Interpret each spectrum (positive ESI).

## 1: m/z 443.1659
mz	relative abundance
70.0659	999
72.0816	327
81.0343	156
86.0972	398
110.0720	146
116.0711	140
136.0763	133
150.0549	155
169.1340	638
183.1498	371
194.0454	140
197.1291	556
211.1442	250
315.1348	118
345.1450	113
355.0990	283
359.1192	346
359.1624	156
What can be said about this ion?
Low-mass fragments fit 169.1340 C9H17N2O+, 136.0763 C8H10NO+, 116.0711 C5H10NO2+, 110.0720 C5H8N3+, 86.0972 C5H12N+, 81.0343 C5H5O+, 72.0816 C4H10N+, 70.0659 C4H8N+. Possible markers: 86.0972 (leucine or isoleucine immonium), 70.0659 (proline immonium). Tentative formulas, best first: C19H27N2O10+, score 0.43. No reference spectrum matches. Retention 6.7 min.

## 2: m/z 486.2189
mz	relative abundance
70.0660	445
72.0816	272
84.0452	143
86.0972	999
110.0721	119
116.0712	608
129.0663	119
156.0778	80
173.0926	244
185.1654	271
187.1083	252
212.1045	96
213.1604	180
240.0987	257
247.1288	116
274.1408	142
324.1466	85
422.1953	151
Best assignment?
Low-mass fragments fit 173.0926 C7H13N2O3+, 156.0778 C6H10N3O2+, 129.0663 C5H9N2O2+, 116.0712 C5H10NO2+, 110.0721 C5H8N3+, 86.0972 C5H12N+, 84.0452 C4H6NO+, 72.0816 C4H10N+, 70.0660 C4H8N+. Possible markers: 86.0972 (leucine or isoleucine immonium), 70.0660 (proline immonium). Tentative formulas, best first: C20H32N5O9+, score 0.16. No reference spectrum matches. Retention 6.7 min.

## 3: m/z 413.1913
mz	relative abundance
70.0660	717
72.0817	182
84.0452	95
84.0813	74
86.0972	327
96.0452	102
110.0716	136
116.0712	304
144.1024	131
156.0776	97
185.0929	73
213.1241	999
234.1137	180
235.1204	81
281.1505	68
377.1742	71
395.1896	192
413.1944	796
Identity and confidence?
Low-mass fragments fit 156.0776 C6H10N3O2+, 144.1024 C7H14NO2+, 116.0712 C5H10NO2+, 110.0716 C5H8N3+, 96.0452 C5H6NO+, 86.0972 C5H12N+, 84.0813 C5H10N+, 84.0452 C4H6NO+, 70.0660 C4H8N+. Possible markers: 86.0972 (leucine or isoleucine immonium), 70.0660 (proline immonium). Tentative formulas, best first: C19H29N2O8+, score 0.21. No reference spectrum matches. Retention 6.7 min.

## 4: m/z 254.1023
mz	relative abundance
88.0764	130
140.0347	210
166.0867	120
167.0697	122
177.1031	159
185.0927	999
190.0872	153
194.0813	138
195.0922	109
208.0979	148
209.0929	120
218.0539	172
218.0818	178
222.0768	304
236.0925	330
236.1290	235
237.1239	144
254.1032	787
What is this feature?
C12H16NO5+; most likely C12H15NO5 as [M+H]+. No structure assigned. Retention 6.7 min.

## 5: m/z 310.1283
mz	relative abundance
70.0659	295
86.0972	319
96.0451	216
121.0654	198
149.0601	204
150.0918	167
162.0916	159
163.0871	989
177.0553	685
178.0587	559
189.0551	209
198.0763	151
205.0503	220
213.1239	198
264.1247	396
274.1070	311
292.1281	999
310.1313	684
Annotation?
Best ion formula, uncertain: C15H20NO6+. This scan alone may not settle the call. Estimated probability 0.81. Retention 6.7 min.
Peak formulas, by exact mass: 70.0659 = C4H8N+; 86.0972 = C5H12N+; 96.0451 = C5H6NO+; 121.0654 = C8H9O+; 149.0601 = C9H9O2+; 150.0918 = C9H12NO+; 162.0916 = C10H12NO+; 177.0553 = C10H9O3+; 189.0551 = C11H9O3+; 198.0763 = C9H12NO4+; 205.0503 = C11H9O4+; 264.1247 = C14H18NO4+ (loss of CH2O2); 310.1313 = C15H20NO6+ precursor

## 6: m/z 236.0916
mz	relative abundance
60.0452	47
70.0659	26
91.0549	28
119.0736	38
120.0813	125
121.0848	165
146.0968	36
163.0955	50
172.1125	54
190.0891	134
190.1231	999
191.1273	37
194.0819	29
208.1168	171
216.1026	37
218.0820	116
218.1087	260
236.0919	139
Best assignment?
Best ion formula, uncertain: C12H14NO4+. Some main peaks are unassigned, so the spectrum may be mixed. Retention 6.7 min.

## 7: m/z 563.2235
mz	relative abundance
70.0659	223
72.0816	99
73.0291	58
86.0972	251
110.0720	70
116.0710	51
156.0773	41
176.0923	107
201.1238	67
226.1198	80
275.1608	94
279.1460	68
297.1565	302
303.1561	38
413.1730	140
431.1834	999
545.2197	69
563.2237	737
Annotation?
Losses from the precursor: C5H8O4 to 431.1834. Low-mass fragments fit 116.0710 C5H10NO2+, 110.0720 C5H8N3+, 86.0972 C5H12N+, 73.0291 C3H5O2+, 72.0816 C4H10N+, 70.0659 C4H8N+. Possible markers: 86.0972 (leucine or isoleucine immonium), 70.0659 (proline immonium). No confident formula. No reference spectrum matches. Retention 6.7 min.

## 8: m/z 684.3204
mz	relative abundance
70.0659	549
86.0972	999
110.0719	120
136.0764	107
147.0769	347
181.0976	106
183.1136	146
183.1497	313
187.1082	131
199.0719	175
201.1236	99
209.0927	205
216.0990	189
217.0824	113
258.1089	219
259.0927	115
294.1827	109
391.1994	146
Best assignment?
Low-mass fragments fit 147.0769 C5H11N2O3+, 136.0764 C8H10NO+, 110.0719 C5H8N3+, 86.0972 C5H12N+, 70.0659 C4H8N+. Possible markers: 86.0972 (leucine or isoleucine immonium), 70.0659 (proline immonium). No confident formula. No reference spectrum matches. Retention 6.7 min.

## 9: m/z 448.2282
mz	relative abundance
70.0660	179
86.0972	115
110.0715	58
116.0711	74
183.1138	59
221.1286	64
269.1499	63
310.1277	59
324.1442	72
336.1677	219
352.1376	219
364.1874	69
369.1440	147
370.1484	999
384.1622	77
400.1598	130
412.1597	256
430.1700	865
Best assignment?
Low-mass fragments fit 116.0711 C5H10NO2+, 110.0715 C5H8N3+, 86.0972 C5H12N+, 70.0660 C4H8N+. Possible markers: 70.0660 (proline immonium). No confident formula. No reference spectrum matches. Retention 6.7 min.

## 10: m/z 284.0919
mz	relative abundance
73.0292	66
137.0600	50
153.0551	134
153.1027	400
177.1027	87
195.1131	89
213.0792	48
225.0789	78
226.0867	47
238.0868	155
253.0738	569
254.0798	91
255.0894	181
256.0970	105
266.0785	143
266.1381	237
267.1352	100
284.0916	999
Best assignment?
Best ion formula, uncertain: C16H14NO4+. Retention 6.7 min.

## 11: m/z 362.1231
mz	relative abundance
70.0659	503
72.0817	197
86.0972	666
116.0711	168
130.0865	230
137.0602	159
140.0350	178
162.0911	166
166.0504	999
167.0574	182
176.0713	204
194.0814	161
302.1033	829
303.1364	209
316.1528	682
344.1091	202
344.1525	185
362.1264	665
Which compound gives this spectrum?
C18H20NO7+; most likely C18H19NO7 as [M+H]+. No structure assigned. Estimated probability 0.85. Retention 6.7 min.
Peak formulas, by exact mass: 70.0659 = C4H8N+; 72.0817 = C4H10N+; 86.0972 = C5H12N+; 116.0711 = C5H10NO2+; 130.0865 = C6H12NO2+; 137.0602 = C8H9O2+; 140.0350 = C6H6NO3+; 162.0911 = C10H12NO+; 166.0504 = C8H8NO3+; 176.0713 = C10H10NO2+; 194.0814 = C10H12NO3+; 302.1033 = C16H16NO5+ (loss of C2H4O2); 362.1264 = C18H20NO7+ precursor

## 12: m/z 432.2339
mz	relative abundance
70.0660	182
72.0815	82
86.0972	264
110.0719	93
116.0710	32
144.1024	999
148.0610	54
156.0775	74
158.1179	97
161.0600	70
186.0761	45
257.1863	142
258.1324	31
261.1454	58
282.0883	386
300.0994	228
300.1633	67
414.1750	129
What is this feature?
C19H34N3O8+; most likely C19H33N3O8 as [M+H]+. No structure assigned. Estimated probability 0.79. Retention 6.7 min.
Peak formulas, by exact mass: 70.0660 = C4H8N+; 72.0815 = C4H10N+; 86.0972 = C5H12N+; 110.0719 = C5H8N3+; 144.1024 = C7H14NO2+; 148.0610 = C5H10NO4+; 156.0775 = C6H10N3O2+; 158.1179 = C8H16NO2+; 161.0600 = C10H9O2+; 186.0761 = C8H12NO4+; 257.1863 = C13H25N2O3+; 261.1454 = C11H21N2O5+

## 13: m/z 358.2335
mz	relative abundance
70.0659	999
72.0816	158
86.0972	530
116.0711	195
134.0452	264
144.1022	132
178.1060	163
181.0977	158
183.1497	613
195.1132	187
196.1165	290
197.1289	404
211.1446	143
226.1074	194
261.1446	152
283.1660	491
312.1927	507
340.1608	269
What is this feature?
Best ion formula, uncertain: C17H32N3O5+. The call may need more than this one scan. Estimated probability 0.65. Retention 6.7 min.
Peak formulas, by exact mass: 70.0659 = C4H8N+; 72.0816 = C4H10N+; 86.0972 = C5H12N+; 116.0711 = C5H10NO2+; 134.0452 = C4H8NO4+; 144.1022 = C7H14NO2+; 181.0977 = C9H13N2O2+; 183.1497 = C10H19N2O+; 195.1132 = C10H15N2O2+; 197.1289 = C10H17N2O2+; 211.1446 = C11H19N2O2+; 226.1074 = C11H16NO4+; 283.1660 = C14H23N2O4+ (loss of C3H9NO); 312.1927 = C15H26N3O4+ (loss of C2H6O)

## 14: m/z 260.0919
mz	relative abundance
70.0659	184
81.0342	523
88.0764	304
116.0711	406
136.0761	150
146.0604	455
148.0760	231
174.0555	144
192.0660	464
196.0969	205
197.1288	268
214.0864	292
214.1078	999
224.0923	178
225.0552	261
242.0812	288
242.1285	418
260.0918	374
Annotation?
C14H14NO4+; most likely C14H13NO4 as [M+H]+. No structure assigned. Retention 6.7 min.

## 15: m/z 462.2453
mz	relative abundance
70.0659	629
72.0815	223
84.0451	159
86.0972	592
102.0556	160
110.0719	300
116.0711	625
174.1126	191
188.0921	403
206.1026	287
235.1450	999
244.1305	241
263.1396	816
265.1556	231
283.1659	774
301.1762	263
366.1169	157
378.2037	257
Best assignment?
Best ion formula, uncertain: C20H36N3O9+. Estimated probability 0.88. Retention 6.7 min.
Peak formulas, by exact mass: 70.0659 = C4H8N+; 72.0815 = C4H10N+; 84.0451 = C4H6NO+; 86.0972 = C5H12N+; 102.0556 = C4H8NO2+; 110.0719 = C5H8N3+; 116.0711 = C5H10NO2+; 174.1126 = C8H16NO3+; 188.0921 = C8H14NO4+; 206.1026 = C8H16NO5+; 235.1450 = C13H19N2O2+; 244.1305 = C10H18N3O4+; 265.1556 = C14H21N2O3+; 283.1659 = C14H23N2O4+; 301.1762 = C14H25N2O5+; 378.2037 = C19H28N3O5+ (loss of CH8O4)

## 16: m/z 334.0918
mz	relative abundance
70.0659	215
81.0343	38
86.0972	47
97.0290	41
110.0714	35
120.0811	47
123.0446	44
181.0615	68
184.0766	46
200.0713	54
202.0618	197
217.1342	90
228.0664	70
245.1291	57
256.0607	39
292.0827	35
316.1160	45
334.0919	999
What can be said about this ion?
Reads as metal adduct ion. Estimated probability 0.57. Retention 6.7 min.

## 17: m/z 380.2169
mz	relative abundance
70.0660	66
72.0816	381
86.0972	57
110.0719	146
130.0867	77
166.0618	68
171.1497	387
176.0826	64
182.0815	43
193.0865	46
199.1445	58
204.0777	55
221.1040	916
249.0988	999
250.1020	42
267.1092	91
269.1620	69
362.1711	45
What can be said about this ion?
Low-mass fragments fit 171.1497 C9H19N2O+, 130.0867 C6H12NO2+, 110.0719 C5H8N3+, 86.0972 C5H12N+, 72.0816 C4H10N+, 70.0660 C4H8N+. No confident formula. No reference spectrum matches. Retention 6.7 min.

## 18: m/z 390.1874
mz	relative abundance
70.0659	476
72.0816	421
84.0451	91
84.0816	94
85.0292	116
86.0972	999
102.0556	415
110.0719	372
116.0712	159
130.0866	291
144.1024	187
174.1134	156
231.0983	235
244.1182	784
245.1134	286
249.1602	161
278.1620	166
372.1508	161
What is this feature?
Best ion formula, uncertain: C16H28N3O8+. Another ion of the same compound would help confirm this. Estimated probability 0.60. Retention 6.7 min.
Peak formulas, by exact mass: 70.0659 = C4H8N+; 72.0816 = C4H10N+; 84.0451 = C4H6NO+; 84.0816 = C5H10N+; 85.0292 = C4H5O2+; 86.0972 = C5H12N+; 102.0556 = C4H8NO2+; 110.0719 = C5H8N3+; 116.0712 = C5H10NO2+; 130.0866 = C6H12NO2+; 144.1024 = C7H14NO2+; 174.1134 = C8H16NO3+; 231.0983 = C9H15N2O5+; 244.1182 = C11H18NO5+; 245.1134 = C10H17N2O5+; 249.1602 = C14H21N2O2+; 278.1620 = C12H24NO6+

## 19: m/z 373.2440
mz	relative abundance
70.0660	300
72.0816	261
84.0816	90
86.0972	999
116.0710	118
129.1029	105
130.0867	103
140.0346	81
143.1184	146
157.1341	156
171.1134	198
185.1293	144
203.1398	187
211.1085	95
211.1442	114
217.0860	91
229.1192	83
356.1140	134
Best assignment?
Best ion formula, uncertain: C17H33N4O5+. Estimated probability 0.72. Retention 6.8 min.
Peak formulas, by exact mass: 70.0660 = C4H8N+; 72.0816 = C4H10N+; 84.0816 = C5H10N+; 86.0972 = C5H12N+; 116.0710 = C5H10NO2+; 129.1029 = C6H13N2O+; 130.0867 = C6H12NO2+; 140.0346 = C6H6NO3+; 143.1184 = C7H15N2O+; 157.1341 = C8H17N2O+; 171.1134 = C8H15N2O2+; 185.1293 = C9H17N2O2+; 203.1398 = C9H19N2O3+; 211.1085 = C10H15N2O3+; 211.1442 = C11H19N2O2+; 229.1192 = C10H17N2O4+

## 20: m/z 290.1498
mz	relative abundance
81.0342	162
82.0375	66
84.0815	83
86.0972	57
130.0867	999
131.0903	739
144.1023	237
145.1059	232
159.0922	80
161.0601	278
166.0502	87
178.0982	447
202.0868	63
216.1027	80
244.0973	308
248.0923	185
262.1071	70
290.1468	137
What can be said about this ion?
Best ion formula, uncertain: C15H20N3O3+. Estimated probability 0.72. Retention 6.8 min.
Peak formulas, by exact mass: 81.0342 = C5H5O+; 84.0815 = C5H10N+; 86.0972 = C5H12N+; 130.0867 = C6H12NO2+; 144.1023 = C7H14NO2+; 159.0922 = C10H11N2+; 161.0601 = C10H9O2+; 166.0502 = C8H8NO3+; 178.0982 = C9H12N3O+; 202.0868 = C12H12NO2+ (loss of C3H8N2O); 216.1027 = C13H14NO2+ (loss of C2H6N2O); 244.0973 = C14H14NO3+ (loss of CH6N2)

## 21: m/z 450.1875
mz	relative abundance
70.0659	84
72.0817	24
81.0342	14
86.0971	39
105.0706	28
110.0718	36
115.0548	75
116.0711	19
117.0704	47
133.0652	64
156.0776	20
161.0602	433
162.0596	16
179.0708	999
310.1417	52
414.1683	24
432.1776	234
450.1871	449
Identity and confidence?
C21H28N3O8+; most likely C21H27N3O8 as [M+H]+. No structure assigned. This scan alone may not settle the call. Estimated probability 0.81. Retention 6.8 min.
Peak formulas, by exact mass: 70.0659 = C4H8N+; 115.0548 = C9H7+; 117.0704 = C9H9+; 133.0652 = C9H9O+; 161.0602 = C10H9O2+; 179.0708 = C10H11O3+; 310.1417 = C14H20N3O5+; 432.1776 = C21H26N3O7+ (loss of H2O); 450.1871 = C21H28N3O8+ precursor

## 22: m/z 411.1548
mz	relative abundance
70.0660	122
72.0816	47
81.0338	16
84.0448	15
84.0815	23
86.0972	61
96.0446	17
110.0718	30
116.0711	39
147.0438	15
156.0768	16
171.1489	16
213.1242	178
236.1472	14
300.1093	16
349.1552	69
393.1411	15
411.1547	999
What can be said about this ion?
Low-mass fragments fit 116.0711 C5H10NO2+, 110.0718 C5H8N3+, 96.0446 C5H6NO+, 86.0972 C5H12N+, 84.0815 C5H10N+, 84.0448 C4H6NO+, 81.0338 C5H5O+, 72.0816 C4H10N+, 70.0660 C4H8N+. Possible markers: 110.0718 (histidine immonium), 86.0972 (leucine or isoleucine immonium), 70.0660 (proline immonium). No confident formula. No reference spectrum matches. Retention 6.8 min.

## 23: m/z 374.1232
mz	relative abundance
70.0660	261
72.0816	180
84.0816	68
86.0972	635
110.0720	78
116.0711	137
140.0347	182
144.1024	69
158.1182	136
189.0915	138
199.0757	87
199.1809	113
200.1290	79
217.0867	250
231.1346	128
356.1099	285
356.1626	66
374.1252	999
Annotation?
Low-mass fragments fit 158.1182 C8H16NO2+, 144.1024 C7H14NO2+, 140.0347 C6H6NO3+, 116.0711 C5H10NO2+, 110.0720 C5H8N3+, 86.0972 C5H12N+, 84.0816 C5H10N+, 72.0816 C4H10N+, 70.0660 C4H8N+. Possible markers: 86.0972 (leucine or isoleucine immonium), 70.0660 (proline immonium). No confident formula. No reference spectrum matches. Retention 6.8 min.

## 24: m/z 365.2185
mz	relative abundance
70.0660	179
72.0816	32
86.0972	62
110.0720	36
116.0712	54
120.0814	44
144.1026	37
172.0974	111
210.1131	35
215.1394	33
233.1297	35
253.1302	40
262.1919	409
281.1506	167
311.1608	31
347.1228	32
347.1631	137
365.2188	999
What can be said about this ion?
Best ion formula, uncertain: C18H29N4O4+. Estimated probability 0.54. Retention 6.8 min.
Peak formulas, by exact mass: 70.0660 = C4H8N+; 72.0816 = C4H10N+; 86.0972 = C5H12N+; 110.0720 = C5H8N3+; 116.0712 = C5H10NO2+; 120.0814 = C8H10N+; 144.1026 = C7H14NO2+; 172.0974 = C8H14NO3+; 210.1131 = C11H16NO3+; 215.1394 = C10H19N2O3+; 233.1297 = C13H17N2O2+; 253.1302 = C11H17N4O3+; 262.1919 = C15H24N3O+; 281.1506 = C14H21N2O4+ (loss of C4H8N2); 365.2188 = C18H29N4O4+ precursor

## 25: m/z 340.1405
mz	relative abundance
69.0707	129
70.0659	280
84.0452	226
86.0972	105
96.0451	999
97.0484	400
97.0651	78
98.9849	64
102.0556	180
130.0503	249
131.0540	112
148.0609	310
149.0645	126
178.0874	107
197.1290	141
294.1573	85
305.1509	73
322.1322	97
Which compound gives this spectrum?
Low-mass fragments fit 148.0609 C5H10NO4+, 130.0503 C5H8NO3+, 102.0556 C4H8NO2+, 97.0651 C6H9O+, 96.0451 C5H6NO+, 86.0972 C5H12N+, 84.0452 C4H6NO+, 70.0659 C4H8N+, 69.0707 C5H9+. Possible markers: 84.0452 (glutamate or glutamine fragment), 70.0659 (proline immonium). No confident formula. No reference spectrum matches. Retention 6.8 min.

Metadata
Source given for the study: cereal vinegar sediment (food)
Acquired on: Q Exactive HF-X
Sample metadata: material: cereal vinegar sediment; extract: 80% methanol; method: positive mode, HSS T3, Q Exactive HF-X
Title: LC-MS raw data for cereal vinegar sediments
